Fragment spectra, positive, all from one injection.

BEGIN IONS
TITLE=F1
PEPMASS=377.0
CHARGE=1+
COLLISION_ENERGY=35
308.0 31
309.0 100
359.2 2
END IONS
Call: Likely inorganic or metal-containing ion. This scan alone may not settle the call. Estimated probability 0.78. RT 9.4 min.

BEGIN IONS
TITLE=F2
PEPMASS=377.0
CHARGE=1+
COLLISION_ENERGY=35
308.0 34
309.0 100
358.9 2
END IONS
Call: Likely inorganic or metal-containing ion. Estimated probability 0.80. RT 9.2 min.

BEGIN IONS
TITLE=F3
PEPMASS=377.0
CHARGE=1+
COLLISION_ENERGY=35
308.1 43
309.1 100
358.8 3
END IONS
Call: Likely inorganic or metal-containing ion. This scan alone may not settle the call. Estimated probability 0.78. RT 9.4 min.

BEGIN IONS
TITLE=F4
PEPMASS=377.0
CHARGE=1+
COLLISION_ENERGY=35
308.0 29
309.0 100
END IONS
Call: Likely inorganic or metal-containing ion. This scan alone may not settle the call. Estimated probability 0.78. RT 9.6 min.

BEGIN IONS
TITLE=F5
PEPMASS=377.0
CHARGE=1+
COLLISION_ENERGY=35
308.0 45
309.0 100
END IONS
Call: Likely inorganic or metal-containing ion. This scan alone may not settle the call. Estimated probability 0.78. RT 10.1 min.

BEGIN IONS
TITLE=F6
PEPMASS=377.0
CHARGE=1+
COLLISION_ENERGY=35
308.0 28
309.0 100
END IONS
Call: Likely inorganic or metal-containing ion. This scan alone may not settle the call. Estimated probability 0.78. RT 9.2 min.

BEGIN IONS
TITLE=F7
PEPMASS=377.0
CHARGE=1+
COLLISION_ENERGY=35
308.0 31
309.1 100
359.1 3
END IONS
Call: Likely inorganic or metal-containing ion. This scan alone may not settle the call. Estimated probability 0.78. RT 9.8 min.

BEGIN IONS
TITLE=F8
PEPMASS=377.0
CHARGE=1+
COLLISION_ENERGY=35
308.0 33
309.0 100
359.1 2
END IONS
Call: Likely inorganic or metal-containing ion. This scan alone may not settle the call. Estimated probability 0.78. RT 9.7 min.

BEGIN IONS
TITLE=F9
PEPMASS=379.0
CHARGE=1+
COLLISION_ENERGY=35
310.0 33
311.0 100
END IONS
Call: Likely inorganic or metal-containing ion. This scan alone may not settle the call. Estimated probability 0.78. RT 9.3 min.

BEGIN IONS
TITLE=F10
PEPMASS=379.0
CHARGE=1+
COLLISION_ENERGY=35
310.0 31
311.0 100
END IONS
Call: Likely inorganic or metal-containing ion. This scan alone may not settle the call. Estimated probability 0.78. RT 9.5 min.

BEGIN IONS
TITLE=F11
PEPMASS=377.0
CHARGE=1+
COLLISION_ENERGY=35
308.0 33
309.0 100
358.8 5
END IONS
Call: Likely inorganic or metal-containing ion. Estimated probability 0.65. RT 10.3 min.

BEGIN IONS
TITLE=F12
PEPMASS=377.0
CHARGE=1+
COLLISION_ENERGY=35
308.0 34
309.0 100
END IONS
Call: Likely inorganic or metal-containing ion. This scan alone may not settle the call. Estimated probability 0.78. RT 9.2 min.

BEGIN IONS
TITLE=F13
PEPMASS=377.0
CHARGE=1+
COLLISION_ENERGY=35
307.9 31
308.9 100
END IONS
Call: Likely inorganic or metal-containing ion. This scan alone may not settle the call. Estimated probability 0.78. RT 9.3 min.

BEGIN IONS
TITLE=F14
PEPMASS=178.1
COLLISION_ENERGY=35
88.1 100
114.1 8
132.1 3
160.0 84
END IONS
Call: Tentative composition C6H12NO3S+. Estimated probability 0.58. RT 10.1 min.

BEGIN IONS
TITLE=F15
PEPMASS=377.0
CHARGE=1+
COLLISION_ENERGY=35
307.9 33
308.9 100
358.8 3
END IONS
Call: Likely inorganic or metal-containing ion. This scan alone may not settle the call. Estimated probability 0.78. RT 9.5 min.

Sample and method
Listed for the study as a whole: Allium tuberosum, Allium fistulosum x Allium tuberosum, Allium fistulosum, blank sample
MS platform: LTQ-FT (Thermo Fisher Scientific)
Run details: cultivar: Nakamidori; tissue: leaf; organism: Allium fistulosum x Allium tuberosum
Study: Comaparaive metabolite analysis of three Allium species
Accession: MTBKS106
